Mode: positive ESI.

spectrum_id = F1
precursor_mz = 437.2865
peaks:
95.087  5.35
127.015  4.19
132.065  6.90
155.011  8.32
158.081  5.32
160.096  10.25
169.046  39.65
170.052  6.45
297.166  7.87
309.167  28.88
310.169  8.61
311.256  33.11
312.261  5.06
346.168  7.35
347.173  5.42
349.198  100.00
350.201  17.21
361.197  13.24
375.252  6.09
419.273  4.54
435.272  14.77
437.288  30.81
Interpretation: Tentative composition C23H42NaO6+. This ion alone may not settle the call. Estimated probability 0.89. Observed at 428 s.

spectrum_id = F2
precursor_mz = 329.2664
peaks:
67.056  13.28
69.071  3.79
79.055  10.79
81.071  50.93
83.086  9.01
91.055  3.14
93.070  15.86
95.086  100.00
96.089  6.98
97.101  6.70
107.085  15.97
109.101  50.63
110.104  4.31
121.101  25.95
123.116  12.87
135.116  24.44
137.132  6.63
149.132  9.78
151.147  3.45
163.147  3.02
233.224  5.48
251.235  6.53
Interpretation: Fragments: 135.116 C10H15+, 121.101 C9H13+, 109.101 C8H13+, 107.085 C8H11+, 95.086 C7H11+, 81.071 C6H9+. [M+H]+ of C19H36O4; a weak lead is Avocadene 1-acetate, C=CCCCCCCCCCCCC(O)CC(O)COC(C)=O or something close to it. Class: Fatty Acyls. Estimated probability 0.67. Observed at 460 s.
Chance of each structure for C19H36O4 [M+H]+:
Avocadene 1-acetate, C=CCCCCCCCCCCCC(O)CC(O)COC(C)=O, p=67%
[(3R,5R)-1,3-dihydroxyheptadec-16-en-5-yl] acetate, C=CCCCCCCCCCCC(CC(O)CCO)OC(C)=O, p=7%
3,5-dihydroxyheptadec-16-enyl acetate, C=CCCCCCCCCCCC(O)CC(O)CCOC(C)=O, p=5%
1,5-dihydroxyheptadec-16-en-3-yl acetate, C=CCCCCCCCCCCC(O)CC(CCO)OC(C)=O, p=4%
not listed, p=17%

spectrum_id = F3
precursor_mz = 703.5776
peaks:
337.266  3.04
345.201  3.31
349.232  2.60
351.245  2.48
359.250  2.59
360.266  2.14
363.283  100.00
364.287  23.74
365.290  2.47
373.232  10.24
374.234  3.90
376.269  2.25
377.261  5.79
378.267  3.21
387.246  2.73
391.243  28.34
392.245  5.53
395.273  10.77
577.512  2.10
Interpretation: Tentative composition C42H80NaO6+. This ion alone may not settle the call. Estimated probability 0.83. Observed at 475 s.

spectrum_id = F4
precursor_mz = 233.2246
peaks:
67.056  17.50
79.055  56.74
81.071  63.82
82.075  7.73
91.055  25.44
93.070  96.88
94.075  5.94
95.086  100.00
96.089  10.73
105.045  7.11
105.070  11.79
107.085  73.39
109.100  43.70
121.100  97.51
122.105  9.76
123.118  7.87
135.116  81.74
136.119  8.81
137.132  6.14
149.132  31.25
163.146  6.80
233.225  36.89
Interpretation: Fragment formulas: 121.100 C9H13+, 95.086 C7H11+. Tentative composition C17H29+. Estimated probability 0.83. Observed at 460 s.

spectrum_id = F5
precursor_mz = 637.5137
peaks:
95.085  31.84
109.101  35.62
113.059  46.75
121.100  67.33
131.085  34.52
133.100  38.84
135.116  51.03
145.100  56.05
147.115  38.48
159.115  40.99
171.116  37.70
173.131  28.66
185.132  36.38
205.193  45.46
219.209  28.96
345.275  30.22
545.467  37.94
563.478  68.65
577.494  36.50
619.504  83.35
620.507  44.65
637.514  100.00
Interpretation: Precursor loses H2O to 619.504, C2H4O2 to 577.494. Formula candidates: C37H69N2O6+, score 0.55. Top candidate: [M+H]+ of C37H68N2O6. Assuming C37H69N2O6+: main product ions: 619.504 C37H67N2O5+, 563.478 C34H63N2O4+, 145.100 C11H13+, 135.116 C10H15+, 121.100 C9H13+, 113.059 C6H9O2+. Observed at 469 s.

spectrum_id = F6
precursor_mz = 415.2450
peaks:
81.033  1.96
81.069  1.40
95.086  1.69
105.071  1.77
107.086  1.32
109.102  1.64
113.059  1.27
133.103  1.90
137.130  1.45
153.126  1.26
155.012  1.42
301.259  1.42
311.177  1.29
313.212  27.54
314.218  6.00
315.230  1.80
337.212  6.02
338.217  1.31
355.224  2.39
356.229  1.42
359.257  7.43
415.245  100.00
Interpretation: Main product ions: 337.212 C21H30NaO2+, 313.212 C19H30NaO2+. C23H36NaO5+; most likely C23H36O5 as [M+Na]+. No structure assigned. Estimated probability 0.83. Observed at 425 s.

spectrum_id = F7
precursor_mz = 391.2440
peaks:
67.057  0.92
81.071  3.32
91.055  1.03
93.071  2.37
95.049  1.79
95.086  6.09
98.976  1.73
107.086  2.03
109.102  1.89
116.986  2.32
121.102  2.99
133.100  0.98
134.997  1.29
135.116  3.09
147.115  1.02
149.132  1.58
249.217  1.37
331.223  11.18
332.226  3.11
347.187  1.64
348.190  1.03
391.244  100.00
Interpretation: Precursor loses C2H4O2 to 331.223. C21H36NaO5+; most likely C21H36O5 as [M+Na]+. No structure assigned. A better scan would help confirm this. Estimated probability 0.91. Observed at 452 s.

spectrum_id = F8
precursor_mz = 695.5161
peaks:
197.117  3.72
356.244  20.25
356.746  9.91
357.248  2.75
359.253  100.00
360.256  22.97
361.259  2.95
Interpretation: Tentative composition C42H72NaO6+. Estimated probability 0.75. Observed at 468 s.

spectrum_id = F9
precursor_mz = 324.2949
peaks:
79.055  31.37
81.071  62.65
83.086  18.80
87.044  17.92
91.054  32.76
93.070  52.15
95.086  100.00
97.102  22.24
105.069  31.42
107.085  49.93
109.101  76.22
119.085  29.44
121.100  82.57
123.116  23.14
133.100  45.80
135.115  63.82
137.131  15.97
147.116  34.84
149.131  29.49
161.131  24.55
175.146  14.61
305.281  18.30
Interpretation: Composition C21H39O2+; not identified further. What was isolated is the M+1 isotope of that ion. Estimated probability 0.95. Observed at 472 s.

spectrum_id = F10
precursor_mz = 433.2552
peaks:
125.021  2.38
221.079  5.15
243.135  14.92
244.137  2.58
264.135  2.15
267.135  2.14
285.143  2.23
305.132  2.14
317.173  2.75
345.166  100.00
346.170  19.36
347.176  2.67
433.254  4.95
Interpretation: C23H38NaO6+; most likely C23H38O6 as [M+Na]+. No structure assigned. A better scan would help confirm this. Estimated probability 0.87. Observed at 425 s.

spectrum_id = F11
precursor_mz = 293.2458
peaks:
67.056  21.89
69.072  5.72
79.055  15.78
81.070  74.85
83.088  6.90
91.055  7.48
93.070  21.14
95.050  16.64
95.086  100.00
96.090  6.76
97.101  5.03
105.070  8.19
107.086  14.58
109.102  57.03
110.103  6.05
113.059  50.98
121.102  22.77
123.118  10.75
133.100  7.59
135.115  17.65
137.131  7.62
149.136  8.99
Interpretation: A weak lead: FA 18:3 methyl ester, C19H32O2, [M+H]+. A better scan would help confirm this. Estimated probability 0.54. Observed at 459 s.

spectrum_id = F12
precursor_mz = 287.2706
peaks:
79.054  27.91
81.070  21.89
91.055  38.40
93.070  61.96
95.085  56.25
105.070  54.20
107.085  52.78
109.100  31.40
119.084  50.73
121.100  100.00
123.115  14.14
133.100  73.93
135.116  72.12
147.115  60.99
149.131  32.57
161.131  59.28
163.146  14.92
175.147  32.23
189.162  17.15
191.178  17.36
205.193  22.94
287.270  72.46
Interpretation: Tentative composition C21H35+. This ion alone may not settle the call. Estimated probability 0.77. Observed at 473 s.

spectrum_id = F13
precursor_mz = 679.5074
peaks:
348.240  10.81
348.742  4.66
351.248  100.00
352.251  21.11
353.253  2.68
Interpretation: [2M+Na]+ of C19H36O4; a weak lead is Avocadene 1-acetate, C=CCCCCCCCCCCCC(O)CC(O)COC(C)=O or something close to it. Class: Fatty Acyls. This ion alone may not settle the call. Estimated probability 0.62. Observed at 461 s.

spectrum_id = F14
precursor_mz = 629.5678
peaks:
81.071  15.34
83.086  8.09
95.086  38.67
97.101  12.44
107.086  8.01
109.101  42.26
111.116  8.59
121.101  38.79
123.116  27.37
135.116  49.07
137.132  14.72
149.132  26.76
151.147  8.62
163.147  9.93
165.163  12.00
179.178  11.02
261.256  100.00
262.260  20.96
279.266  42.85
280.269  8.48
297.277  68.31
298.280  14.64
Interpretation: Formula candidates: C38H77O6+, score 0.59. Top candidate: [M+H]+ of C38H76O6. Assuming C38H77O6+: peaks explained: 297.277 C19H37O2+, 261.256 C19H33+. Observed at 463 s.

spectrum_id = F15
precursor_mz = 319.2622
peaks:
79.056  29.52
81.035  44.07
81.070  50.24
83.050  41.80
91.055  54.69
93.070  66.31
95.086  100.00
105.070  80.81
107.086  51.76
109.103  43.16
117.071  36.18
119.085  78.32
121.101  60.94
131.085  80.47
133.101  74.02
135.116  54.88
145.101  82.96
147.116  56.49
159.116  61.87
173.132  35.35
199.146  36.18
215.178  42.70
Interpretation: Assigned ions: 145.101 C11H13+, 95.086 C7H11+. A weak lead: FA 21:4, C21H34O2, [M+H]+. Estimated probability 0.52. Observed at 435 s.

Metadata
Source given for the study: food metagenome
Acquired on: maXis
Method: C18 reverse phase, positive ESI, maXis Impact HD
Extract: ethanol-water
Material: food
Dataset: GFOP - Food - Plate1-26;28
